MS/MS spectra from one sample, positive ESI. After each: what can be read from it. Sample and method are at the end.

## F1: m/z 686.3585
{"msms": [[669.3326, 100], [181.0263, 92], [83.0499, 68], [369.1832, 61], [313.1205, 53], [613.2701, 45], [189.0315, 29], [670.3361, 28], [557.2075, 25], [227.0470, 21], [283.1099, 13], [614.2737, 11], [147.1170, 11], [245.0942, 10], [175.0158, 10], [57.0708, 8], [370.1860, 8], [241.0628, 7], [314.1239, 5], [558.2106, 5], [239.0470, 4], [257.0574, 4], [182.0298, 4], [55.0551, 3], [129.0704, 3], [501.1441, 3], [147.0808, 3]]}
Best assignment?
Fragment formulas: 669.3326 C34H55O9P2+, 181.0263 C5H10O5P+, 83.0499 C5H7O+. Likely formula C34H54O9P2 ([M+NH4]+, ion C34H58NO9P2+). Observed at 292 s.

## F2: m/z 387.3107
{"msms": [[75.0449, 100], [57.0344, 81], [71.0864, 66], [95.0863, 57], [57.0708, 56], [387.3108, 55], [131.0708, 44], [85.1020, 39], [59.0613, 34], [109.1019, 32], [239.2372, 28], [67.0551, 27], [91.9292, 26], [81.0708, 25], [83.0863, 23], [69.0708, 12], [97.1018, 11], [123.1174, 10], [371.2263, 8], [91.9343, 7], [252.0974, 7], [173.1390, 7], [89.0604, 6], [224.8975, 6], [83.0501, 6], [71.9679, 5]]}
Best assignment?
Assigned ions: 75.0449 C3H7O2+, 57.0344 C3H5O+. Likely formula C22H42O5 ([M+H]+, ion C22H43O5+). Observed at 294 s.

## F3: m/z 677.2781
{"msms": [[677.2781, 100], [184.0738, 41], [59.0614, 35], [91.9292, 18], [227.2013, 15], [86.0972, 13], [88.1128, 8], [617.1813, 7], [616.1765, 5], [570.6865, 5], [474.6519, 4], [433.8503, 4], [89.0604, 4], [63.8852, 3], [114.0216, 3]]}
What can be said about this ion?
By mass alone: 89.0604 C4H9O2+, 88.1128 C5H14N+, 86.0972 C5H12N+, 59.0614 C2H7N2+. Observed at 290 s.

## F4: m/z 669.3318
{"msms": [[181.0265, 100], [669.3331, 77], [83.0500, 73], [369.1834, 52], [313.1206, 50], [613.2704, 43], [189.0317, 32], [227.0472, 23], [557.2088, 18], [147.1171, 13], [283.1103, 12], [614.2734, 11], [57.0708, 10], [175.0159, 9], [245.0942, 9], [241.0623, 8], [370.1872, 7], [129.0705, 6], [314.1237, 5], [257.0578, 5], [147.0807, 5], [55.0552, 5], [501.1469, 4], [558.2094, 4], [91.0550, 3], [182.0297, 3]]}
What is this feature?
Fragment formulas: 613.2704 C30H47O9P2+, 369.1834 C19H30O5P+, 313.1206 C15H22O5P+, 189.0317 C7H10O4P+, 181.0265 C5H10O5P+, 83.0500 C5H7O+. Likely formula C34H54O9P2 ([M+H]+, ion C34H55O9P2+). Observed at 291 s.
Possible structures for C34H54O9P2 [M+H]+ (probability): 0.19 COP(=O)(OCC1(CO)COP(=O)(Oc2ccc(C(C)(C)C)cc2C(C)(C)C)OC1)Oc1ccc(C(C)(C)C)cc1C(C)(C)C (in silico); 0.81 none of these

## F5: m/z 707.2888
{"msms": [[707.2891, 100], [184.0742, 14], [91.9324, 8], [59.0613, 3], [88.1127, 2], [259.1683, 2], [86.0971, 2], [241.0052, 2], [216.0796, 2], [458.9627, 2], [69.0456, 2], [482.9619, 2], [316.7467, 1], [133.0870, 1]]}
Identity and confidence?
By mass alone: 88.1127 C5H14N+, 86.0971 C5H12N+, 69.0456 C3H5N2+, 59.0613 C2H7N2+. Observed at 293 s.

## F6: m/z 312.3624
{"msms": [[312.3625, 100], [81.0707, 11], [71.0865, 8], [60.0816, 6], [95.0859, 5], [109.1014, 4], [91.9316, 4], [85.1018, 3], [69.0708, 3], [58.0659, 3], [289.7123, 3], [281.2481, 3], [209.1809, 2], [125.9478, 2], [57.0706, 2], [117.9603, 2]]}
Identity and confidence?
Main product ions: 71.0865 C5H11+, 60.0816 C3H10N+. Ion formula probably C21H46N+. Observed at 296 s.

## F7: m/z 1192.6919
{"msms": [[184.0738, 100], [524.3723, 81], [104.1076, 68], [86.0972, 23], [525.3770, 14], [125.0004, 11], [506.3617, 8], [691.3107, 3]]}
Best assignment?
By mass alone: 104.1076 C5H14NO+, 86.0972 C5H12N+. Observed at 295 s.

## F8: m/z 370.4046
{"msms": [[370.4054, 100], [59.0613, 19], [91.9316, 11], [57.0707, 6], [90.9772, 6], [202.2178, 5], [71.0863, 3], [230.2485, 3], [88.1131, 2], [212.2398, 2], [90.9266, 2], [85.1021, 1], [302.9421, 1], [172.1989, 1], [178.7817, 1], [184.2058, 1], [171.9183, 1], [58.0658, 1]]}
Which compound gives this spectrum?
Fragments: 230.2485 C14H32NO+, 202.2178 C12H28NO+, 71.0863 C5H11+, 57.0707 C4H9+. Ion formula probably C24H52NO+. Observed at 290 s.

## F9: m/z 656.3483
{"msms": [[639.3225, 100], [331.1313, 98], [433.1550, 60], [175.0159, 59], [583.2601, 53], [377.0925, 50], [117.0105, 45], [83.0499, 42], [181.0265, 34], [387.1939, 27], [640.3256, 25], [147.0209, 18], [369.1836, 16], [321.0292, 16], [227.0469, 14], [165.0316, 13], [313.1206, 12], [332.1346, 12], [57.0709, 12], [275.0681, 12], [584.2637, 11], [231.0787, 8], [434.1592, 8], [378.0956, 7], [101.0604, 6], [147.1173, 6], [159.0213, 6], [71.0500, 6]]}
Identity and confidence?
Precursor loses NH3 to 639.3225. By mass alone: 147.1173 C11H15+, 71.0500 C4H7O+, 57.0709 C4H9+. Observed at 291 s.

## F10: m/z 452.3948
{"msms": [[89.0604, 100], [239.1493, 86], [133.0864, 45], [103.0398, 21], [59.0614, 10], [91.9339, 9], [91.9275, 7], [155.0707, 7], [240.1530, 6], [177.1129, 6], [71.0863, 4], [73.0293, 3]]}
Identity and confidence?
Tentatively CCCCCCCCCCCCCCOCCOCCOCCOCCOCCO or a related isomer (C24H50O6, [M+NH4]+). Observed at 294 s.
Possible structures for C24H50O6 [M+NH4]+ (probability): 0.57 CCCCCCCCCCCCCCOCCOCCOCCOCCOCCO; 0.43 none of these

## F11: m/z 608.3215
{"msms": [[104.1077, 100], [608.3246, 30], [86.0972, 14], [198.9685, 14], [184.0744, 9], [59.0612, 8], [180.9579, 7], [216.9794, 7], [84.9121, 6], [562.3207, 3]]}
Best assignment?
By mass alone: 104.1077 C5H14NO+, 86.0972 C5H12N+, 59.0612 C2H7N2+. Observed at 296 s.

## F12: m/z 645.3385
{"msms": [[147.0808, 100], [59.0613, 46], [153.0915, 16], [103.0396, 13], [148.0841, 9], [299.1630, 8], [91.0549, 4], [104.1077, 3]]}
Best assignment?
By mass alone: 103.0396 C4H7O3+, 59.0613 C2H7N2+. Observed at 291 s.

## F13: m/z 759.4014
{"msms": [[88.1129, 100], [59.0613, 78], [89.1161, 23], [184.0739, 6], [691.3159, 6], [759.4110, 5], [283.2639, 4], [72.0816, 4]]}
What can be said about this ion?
By mass alone: 88.1129 C5H14N+, 59.0613 C2H7N2+. Observed at 296 s.

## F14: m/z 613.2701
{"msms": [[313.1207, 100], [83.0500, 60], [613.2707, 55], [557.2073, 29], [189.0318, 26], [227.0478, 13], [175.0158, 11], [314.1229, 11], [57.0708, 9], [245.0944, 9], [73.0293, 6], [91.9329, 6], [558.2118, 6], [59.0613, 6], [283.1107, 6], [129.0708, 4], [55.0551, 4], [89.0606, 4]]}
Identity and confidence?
By mass alone: 73.0293 C3H5O2+, 59.0613 C2H7N2+, 57.0708 C4H9+. Observed at 293 s.

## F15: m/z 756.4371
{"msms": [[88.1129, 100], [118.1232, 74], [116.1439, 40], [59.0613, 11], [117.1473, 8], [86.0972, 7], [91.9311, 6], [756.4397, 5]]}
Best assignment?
By mass alone: 118.1232 C6H16NO+, 116.1439 C7H18N+, 88.1129 C5H14N+, 86.0972 C5H12N+, 59.0613 C2H7N2+. Observed at 289 s.

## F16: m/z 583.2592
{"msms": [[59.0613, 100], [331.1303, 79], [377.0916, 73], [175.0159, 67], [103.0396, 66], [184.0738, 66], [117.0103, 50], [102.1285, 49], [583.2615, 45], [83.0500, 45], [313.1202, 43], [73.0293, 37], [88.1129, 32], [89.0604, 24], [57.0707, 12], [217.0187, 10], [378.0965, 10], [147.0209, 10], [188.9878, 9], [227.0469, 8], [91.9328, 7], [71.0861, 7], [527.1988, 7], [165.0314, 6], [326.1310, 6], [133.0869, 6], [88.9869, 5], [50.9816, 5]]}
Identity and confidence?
By mass alone: 103.0396 C4H7O3+, 102.1285 C6H16N+, 89.0604 C4H9O2+, 88.1129 C5H14N+, 73.0293 C3H5O2+, 71.0861 C5H11+, 59.0613 C2H7N2+, 57.0707 C4H9+. Observed at 290 s.

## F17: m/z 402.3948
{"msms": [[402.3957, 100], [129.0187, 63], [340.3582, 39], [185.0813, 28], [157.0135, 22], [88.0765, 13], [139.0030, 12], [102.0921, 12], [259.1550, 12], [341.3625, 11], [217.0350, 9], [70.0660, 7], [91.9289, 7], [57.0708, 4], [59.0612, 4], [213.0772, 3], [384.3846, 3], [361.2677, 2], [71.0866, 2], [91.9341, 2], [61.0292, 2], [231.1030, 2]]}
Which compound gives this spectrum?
By mass alone: 88.0765 C4H10NO+, 70.0660 C4H8N+, 59.0612 C2H7N2+, 57.0708 C4H9+. Observed at 290 s.

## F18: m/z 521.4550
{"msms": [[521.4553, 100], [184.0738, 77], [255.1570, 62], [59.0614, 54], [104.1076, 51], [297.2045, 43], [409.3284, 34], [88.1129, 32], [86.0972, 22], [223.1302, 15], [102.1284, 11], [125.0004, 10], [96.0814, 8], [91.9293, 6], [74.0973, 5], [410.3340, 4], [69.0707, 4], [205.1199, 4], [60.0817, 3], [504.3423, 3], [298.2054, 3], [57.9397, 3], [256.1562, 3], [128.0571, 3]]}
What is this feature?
By mass alone: 104.1076 C5H14NO+, 102.1284 C6H16N+, 96.0814 C6H10N+, 88.1129 C5H14N+, 86.0972 C5H12N+, 74.0973 C4H12N+, 69.0707 C5H9+, 59.0614 C2H7N2+. Observed at 289 s.

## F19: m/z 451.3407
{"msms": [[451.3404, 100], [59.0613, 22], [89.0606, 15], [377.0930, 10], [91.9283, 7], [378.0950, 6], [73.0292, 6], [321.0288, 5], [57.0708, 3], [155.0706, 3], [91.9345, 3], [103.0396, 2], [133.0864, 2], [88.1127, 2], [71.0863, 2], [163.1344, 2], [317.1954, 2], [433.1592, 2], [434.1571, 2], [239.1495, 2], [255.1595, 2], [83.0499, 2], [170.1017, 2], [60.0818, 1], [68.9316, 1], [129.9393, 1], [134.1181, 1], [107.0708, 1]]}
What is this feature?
By mass alone: 163.1344 C8H19O3+, 103.0396 C4H7O3+, 89.0606 C4H9O2+, 88.1127 C5H14N+, 73.0292 C3H5O2+, 71.0863 C5H11+, 59.0613 C2H7N2+, 57.0708 C4H9+. Observed at 289 s.

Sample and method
Species: Homo sapiens
Instrument: Q-Exactive
Preparation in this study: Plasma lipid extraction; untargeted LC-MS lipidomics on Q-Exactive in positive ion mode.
Method: positive mode LC-MS, Q-Exactive
Material: plasma
Clinical group: early-stage lung cancer
Project: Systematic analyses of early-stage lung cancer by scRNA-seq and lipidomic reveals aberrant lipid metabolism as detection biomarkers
